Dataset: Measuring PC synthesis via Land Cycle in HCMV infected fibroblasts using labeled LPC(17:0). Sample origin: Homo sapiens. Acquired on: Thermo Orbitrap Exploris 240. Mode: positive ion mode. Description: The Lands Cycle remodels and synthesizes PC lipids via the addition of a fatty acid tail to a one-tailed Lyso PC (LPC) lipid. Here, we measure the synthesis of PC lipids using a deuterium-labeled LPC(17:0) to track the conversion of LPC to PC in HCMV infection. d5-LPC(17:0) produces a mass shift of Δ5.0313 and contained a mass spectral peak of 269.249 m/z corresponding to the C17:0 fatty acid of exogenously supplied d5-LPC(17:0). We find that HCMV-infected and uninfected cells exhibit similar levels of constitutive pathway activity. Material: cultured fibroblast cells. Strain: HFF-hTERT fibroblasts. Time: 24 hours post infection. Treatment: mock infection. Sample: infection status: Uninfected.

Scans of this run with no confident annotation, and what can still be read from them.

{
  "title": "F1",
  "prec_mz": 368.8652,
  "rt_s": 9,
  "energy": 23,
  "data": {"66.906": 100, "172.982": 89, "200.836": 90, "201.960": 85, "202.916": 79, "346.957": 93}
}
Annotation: Reads as inorganic or metal-containing ion. (p = 0.65)

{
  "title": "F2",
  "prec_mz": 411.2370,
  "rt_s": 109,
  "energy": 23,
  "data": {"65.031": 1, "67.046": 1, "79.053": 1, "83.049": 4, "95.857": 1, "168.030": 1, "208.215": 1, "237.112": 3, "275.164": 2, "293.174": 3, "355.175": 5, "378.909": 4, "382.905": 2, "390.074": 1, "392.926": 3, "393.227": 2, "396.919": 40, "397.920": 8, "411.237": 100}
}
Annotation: Unknown. The spectrum may be mixed.

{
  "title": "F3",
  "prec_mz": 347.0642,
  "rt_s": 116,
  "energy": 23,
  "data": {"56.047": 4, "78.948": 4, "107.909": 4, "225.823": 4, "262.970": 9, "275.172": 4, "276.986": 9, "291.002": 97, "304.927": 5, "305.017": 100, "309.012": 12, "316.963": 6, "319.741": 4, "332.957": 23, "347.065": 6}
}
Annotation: Neutral losses: C3H6 to 305.017, C4H8 to 291.002. Candidate ion formulas, none certain: C18H20BrO2+ (51% of fragment height); C12H16N2O8P+ (51% of fragment height).

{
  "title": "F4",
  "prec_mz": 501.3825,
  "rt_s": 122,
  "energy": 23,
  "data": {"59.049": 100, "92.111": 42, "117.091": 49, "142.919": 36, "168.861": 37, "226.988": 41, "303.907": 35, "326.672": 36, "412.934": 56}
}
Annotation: Tentative composition C24H54NO9+. What was isolated is the M+1 isotope of that ion.

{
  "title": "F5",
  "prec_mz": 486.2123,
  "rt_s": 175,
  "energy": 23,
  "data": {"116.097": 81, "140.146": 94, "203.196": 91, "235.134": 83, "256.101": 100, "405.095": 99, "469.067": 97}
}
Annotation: Tentative composition C26H32NO8+. This ion alone may not settle the call. Some main peaks are unassigned, so the spectrum may be mixed.

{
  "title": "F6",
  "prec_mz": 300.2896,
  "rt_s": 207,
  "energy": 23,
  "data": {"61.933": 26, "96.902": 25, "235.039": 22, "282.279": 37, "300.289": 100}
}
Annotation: C18H38NO2+; most likely C18H37NO2 as [M+H]+. No structure assigned.

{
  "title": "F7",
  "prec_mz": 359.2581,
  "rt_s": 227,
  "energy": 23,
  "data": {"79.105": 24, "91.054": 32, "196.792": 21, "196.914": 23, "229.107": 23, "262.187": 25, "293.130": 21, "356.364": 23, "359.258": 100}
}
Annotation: Tentative composition C23H35O3+. Some main peaks are unassigned, so the spectrum may be mixed.

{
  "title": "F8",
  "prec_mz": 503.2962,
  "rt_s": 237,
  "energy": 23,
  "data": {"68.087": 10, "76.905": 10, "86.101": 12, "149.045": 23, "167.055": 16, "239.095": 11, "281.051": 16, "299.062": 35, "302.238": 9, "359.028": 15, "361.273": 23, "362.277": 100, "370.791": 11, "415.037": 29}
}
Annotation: Neutral losses: C2H8NO4P to 362.277.

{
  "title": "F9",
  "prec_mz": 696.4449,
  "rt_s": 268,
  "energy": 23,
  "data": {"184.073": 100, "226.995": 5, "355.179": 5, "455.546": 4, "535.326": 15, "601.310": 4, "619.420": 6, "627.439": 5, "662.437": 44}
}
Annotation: Candidate ion formulas, none certain: C34H67NO11P+ (81% of fragment height); C39H63NNaO8+ (81% of fragment height). If right, neutral C34H66NO11P, [M+H]+. Assuming C34H67NO11P+: fragments: 226.995 C5H8O8P+, 184.073 C5H15NO4P+.

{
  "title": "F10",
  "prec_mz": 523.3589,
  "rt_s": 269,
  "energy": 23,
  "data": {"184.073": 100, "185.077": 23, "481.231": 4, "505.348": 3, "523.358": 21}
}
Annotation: Ion formula C26H53NO7P+; adduct and structure open. Likely class: Glycerophospholipids. What was isolated is the M+1 isotope of that ion. (p = 0.97)

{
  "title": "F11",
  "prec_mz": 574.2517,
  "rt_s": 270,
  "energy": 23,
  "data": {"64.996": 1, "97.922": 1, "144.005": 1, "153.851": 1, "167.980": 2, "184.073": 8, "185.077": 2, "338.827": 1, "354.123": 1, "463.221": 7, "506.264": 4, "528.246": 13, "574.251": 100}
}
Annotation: Neutral losses: CH2O2 to 528.246. Candidate ion formulas, none certain: C30H37N3NaO7+ (73% of fragment height).

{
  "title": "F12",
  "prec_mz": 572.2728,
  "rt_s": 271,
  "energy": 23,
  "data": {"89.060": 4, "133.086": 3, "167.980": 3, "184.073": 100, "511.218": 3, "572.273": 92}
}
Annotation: Candidate ion formulas, none certain: C31H39N3NaO6+ (83% of fragment height). The spectrum may be mixed.

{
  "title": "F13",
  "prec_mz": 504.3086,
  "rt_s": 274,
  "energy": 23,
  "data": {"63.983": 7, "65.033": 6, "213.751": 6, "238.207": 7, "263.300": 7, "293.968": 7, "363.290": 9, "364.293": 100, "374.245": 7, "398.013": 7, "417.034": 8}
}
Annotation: Tentative composition C25H47NO7P+.

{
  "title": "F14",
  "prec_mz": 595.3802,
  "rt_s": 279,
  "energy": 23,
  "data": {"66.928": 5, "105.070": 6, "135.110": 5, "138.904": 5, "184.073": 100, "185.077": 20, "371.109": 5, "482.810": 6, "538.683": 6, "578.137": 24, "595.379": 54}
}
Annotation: Tentatively the lipid PC 21:1;O (C29H56NO9P, [M+H]+). What was isolated is the M+1 isotope of that ion. (p = 0.59) The spectrum may be mixed.

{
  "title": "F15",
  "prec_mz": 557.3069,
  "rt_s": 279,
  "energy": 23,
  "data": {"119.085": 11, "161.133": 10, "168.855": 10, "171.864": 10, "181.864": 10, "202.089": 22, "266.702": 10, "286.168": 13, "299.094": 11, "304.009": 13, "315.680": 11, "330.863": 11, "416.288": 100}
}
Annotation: Tentative composition C28H47NO8P+. What was isolated is the M+1 isotope of that ion.
